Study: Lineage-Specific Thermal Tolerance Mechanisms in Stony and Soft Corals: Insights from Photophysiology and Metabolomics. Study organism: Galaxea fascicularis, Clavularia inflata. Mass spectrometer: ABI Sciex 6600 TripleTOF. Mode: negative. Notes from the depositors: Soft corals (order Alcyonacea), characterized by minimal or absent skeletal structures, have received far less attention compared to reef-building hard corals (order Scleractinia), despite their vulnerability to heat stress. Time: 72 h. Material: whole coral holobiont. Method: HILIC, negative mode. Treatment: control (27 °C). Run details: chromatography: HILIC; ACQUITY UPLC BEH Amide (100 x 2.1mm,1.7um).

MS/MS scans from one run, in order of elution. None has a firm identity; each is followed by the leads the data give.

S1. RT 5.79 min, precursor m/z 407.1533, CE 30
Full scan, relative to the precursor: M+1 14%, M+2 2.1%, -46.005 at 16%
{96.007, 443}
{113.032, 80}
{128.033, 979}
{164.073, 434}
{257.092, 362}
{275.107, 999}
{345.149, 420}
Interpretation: The ion is C18H23N4O7-. This scan alone may not settle the call.

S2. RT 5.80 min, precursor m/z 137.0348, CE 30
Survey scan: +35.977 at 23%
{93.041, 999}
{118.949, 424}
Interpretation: The ion is C6H5N2O2-. Possibly formed in the source.

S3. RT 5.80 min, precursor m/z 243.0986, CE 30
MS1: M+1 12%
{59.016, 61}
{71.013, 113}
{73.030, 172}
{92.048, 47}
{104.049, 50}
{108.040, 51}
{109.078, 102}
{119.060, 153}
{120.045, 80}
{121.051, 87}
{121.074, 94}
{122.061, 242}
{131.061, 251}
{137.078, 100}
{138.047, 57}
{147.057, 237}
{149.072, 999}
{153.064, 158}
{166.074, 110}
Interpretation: Ion formula probably C10H15N2O5-.

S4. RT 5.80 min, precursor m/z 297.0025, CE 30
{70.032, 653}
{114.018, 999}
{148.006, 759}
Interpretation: Likely formula C8H12N2O6S2 ([M-H]-, ion C8H11N2O6S2-). What was isolated is the M+2 isotope of that ion.

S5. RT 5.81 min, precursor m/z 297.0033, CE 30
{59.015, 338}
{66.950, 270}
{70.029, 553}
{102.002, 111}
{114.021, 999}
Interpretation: Ion formula probably C8H11N2O6S2-. What was isolated is the M+2 isotope of that ion.

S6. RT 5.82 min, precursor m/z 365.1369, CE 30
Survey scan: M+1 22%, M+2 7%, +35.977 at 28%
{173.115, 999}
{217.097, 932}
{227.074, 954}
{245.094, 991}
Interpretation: The ion is C17H21N2O7-. This scan alone may not settle the call.

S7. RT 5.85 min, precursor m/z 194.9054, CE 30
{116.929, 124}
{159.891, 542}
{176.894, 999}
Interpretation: Reads as inorganic or metal-containing ion.

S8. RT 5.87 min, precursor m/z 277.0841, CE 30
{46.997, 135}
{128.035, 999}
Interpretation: [M-H]- of C10H18N2O5S; best candidate, uncertain: gamma-Glutamylmethionine, CSCCC(NC(=O)CCC(N)C(=O)O)C(=O)O. This scan alone may not settle the call.
Chance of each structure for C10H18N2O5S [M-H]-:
gamma-Glutamylmethionine, CSCCC(NC(=O)CCC(N)C(=O)O)C(=O)O: 0.63
something else: 0.37

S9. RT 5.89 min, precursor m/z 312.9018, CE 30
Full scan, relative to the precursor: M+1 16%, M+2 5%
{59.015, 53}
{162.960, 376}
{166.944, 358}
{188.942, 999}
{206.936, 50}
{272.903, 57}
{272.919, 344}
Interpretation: Reads as inorganic or metal-containing ion. This scan alone may not settle the call.

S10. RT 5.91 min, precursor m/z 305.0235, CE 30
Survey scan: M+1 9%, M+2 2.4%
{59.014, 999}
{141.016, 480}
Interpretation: Probably not a sample metabolite as such: salt cluster ion, C8H12O8Na3-.

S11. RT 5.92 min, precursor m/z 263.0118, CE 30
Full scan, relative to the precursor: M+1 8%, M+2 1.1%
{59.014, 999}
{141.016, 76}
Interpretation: Probably not a sample metabolite as such: salt cluster ion, C6H10O7Na3-.

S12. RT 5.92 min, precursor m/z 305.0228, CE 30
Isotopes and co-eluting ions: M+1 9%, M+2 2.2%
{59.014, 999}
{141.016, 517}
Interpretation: Probably not a sample metabolite as such: salt cluster ion, C8H12O8Na3-.

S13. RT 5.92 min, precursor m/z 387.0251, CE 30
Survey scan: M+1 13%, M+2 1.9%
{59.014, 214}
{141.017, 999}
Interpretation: Probably not a sample metabolite as such: salt cluster ion, C10H15O10Na4-. This scan alone may not settle the call.

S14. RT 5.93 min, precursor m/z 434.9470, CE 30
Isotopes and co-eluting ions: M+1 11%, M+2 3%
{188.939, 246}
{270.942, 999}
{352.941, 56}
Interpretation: Reads as inorganic or metal-containing ion.

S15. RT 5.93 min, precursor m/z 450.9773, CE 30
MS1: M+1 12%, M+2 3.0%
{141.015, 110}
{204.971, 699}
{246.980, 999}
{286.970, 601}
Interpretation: Reads as inorganic or metal-containing ion.

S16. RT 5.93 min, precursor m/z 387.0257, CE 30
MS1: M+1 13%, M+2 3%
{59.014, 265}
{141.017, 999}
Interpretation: Probably not a sample metabolite as such: salt cluster ion, C10H15O10Na4-.
